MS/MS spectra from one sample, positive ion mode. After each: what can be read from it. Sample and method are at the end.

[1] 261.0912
+++, >30%:
197.092 [C9H13N2O3+ (loss of CH4OS)]
++, 10-30%:
141.066 [C6H9N2O2+]; 198.095
+, <10%:
110.073; 120.081 [C8H10N+]; 132.101 [C6H14NO2+]; 188.107; 233.129
Call: Likely formula C10H16N2O4S ([M+H]+, ion C10H17N2O4S+). (p = 0.78). Eluted at 101 s.

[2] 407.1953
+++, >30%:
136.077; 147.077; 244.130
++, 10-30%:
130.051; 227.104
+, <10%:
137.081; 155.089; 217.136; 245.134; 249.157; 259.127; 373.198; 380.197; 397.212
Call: Unassigned. Eluted at 141 s.

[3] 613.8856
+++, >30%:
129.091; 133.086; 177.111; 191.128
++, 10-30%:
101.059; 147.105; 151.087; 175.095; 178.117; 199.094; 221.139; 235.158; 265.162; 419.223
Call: By mass alone: 151.087 C8H11N2O+, 133.086 C6H13O3+, 129.091 C7H13O2+. Eluted at 393 s.

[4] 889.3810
+++, >30%:
829.365; 889.382 [C43H62NaO18+ (precursor)]
++, 10-30%:
327.208; 387.231; 769.328; 830.376; 887.387
+, <10%:
211.111 [C15H15O+]; 230.110 [C18H14+•]; 254.070 [C17H11NaO+•]; 388.232; 590.282 [C33H43NaO8+•]; 710.316 [C35H50O15+•]; 886.374
Call: Ion formula probably C43H62NaO18+. (p = 0.59). Eluted at 492 s.

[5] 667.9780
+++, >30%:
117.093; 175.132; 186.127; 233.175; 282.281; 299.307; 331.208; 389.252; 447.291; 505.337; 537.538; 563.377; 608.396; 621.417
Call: No confident match or formula. Eluted at 631 s.

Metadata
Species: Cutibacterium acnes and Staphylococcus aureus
MS platform: maXis
Extract: methanol-water (4:1)
Treatment: coculture
Material: culture XAD16 extract
Method: C18 reversed phase, maXis Q-TOF, ESI positive
Strain: KPA171202 and JE2
Medium: BHI with XAD16
Setting: anaerobic
Project: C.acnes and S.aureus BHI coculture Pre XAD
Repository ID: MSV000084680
